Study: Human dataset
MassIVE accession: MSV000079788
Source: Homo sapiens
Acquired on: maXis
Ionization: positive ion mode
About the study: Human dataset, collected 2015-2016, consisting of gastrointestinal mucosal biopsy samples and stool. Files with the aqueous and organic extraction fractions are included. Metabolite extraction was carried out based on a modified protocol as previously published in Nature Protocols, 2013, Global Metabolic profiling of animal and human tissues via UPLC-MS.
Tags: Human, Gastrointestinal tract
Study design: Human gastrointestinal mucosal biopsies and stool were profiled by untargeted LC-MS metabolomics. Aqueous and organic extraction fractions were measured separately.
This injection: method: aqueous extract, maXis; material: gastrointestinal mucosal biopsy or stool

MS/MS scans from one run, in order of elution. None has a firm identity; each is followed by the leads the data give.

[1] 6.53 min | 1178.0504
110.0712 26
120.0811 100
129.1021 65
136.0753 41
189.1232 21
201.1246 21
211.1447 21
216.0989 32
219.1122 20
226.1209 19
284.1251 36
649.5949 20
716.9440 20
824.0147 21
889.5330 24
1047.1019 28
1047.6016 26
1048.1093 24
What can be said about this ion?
Not annotated.

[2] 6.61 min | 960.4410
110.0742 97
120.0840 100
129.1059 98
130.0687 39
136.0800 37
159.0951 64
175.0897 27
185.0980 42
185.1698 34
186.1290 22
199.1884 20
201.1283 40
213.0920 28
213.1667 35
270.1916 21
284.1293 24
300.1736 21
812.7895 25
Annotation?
Tentative composition C51H62N9O8S+. Confidence 0.53.
Annotated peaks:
- 130.0687 = C6H12NS+
- 159.0951 = C7H15N2S+
- 175.0897 = C7H15N2OS+
- 213.0920 = C7H13N6S+
- 213.1667 = C13H25S+
- 270.1916 = C12H24N5O2+

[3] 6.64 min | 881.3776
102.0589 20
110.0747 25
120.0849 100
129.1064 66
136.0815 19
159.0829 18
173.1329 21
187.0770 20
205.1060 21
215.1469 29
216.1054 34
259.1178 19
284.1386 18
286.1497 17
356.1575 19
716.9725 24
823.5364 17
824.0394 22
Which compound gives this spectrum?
Fragments with one fitting formula: 173.1329 C13H17+.

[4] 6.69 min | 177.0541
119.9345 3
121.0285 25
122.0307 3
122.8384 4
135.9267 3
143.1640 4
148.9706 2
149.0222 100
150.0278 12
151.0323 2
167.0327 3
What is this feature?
Composition C10H9O3+; not identified further. A better scan would help confirm this. Confidence 0.98.
Ranked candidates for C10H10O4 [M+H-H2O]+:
- Monoethyl phthalate, CCOC(=O)c1ccccc1C(=O)O (32%)
- none of these (68%)
Annotated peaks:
- 121.0285 = C7H5O2+ (loss of C3H4O)
- 149.0222 = C8H5O3+ (loss of C2H4)

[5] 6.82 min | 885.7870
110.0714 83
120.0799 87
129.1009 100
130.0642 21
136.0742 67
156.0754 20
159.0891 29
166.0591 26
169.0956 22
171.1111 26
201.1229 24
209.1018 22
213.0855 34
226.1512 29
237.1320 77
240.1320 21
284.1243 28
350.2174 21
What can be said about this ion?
Fragments with one fitting formula: 130.0642 C9H8N+.

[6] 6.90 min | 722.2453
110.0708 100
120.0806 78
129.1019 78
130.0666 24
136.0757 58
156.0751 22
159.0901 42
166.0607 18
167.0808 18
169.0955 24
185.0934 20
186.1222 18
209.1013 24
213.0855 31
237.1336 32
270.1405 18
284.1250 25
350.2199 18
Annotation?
Fragments with one fitting formula: 136.0757 C8H10NO+.

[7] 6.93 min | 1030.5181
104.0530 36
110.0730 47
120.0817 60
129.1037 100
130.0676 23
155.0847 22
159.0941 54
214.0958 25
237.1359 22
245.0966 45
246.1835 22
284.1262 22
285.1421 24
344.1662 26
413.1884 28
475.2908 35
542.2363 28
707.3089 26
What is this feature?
Fragments with one fitting formula: 155.0847 C12H11+.

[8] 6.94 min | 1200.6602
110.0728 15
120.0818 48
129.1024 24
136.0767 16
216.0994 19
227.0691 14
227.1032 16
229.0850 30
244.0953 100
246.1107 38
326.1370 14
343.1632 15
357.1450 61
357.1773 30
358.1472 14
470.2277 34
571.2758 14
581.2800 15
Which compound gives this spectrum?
Unknown.

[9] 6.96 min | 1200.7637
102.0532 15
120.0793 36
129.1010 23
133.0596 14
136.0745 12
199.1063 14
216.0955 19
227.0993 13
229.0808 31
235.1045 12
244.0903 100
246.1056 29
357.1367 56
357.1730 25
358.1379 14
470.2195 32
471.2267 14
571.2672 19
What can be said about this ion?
Unknown.

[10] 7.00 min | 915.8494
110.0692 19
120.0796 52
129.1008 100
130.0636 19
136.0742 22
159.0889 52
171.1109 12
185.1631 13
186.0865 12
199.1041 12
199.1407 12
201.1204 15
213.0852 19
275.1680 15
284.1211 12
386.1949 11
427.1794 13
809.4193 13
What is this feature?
No confident match or formula.

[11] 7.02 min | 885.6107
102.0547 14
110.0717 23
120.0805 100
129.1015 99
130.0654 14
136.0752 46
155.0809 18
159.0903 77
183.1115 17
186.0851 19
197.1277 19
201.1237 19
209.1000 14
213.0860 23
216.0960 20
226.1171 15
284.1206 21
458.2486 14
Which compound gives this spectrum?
Fragments with one fitting formula: 130.0654 C9H8N+, 102.0547 C4H8NO2+.

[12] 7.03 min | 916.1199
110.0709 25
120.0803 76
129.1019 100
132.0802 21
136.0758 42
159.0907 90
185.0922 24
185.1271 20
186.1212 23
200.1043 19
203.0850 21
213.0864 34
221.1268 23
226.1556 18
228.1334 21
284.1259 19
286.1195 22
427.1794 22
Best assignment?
Fragments with one fitting formula: 159.0907 C10H11N2+, 136.0758 C8H10NO+, 132.0802 C9H10N+.

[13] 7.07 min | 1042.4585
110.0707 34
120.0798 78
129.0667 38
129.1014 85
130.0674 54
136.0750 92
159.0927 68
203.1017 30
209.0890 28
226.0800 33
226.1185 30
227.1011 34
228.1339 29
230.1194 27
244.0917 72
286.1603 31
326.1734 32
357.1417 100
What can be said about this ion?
Unassigned.

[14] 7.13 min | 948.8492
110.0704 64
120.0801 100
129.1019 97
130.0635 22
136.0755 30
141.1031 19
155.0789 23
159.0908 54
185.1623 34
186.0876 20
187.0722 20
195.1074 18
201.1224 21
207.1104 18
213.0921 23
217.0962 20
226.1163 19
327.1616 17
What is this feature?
Fragments with one fitting formula: 159.0908 C10H11N2+, 110.0704 C5H8N3+.

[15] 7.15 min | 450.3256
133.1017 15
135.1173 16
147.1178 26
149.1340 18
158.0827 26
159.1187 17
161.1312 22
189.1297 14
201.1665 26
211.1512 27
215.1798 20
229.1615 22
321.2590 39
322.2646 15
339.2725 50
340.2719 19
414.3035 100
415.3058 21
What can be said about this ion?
Neutral losses: 2 H2O to 414.3035. Fragments with one fitting formula: 135.1173 C10H15+, 133.1017 C10H13+.
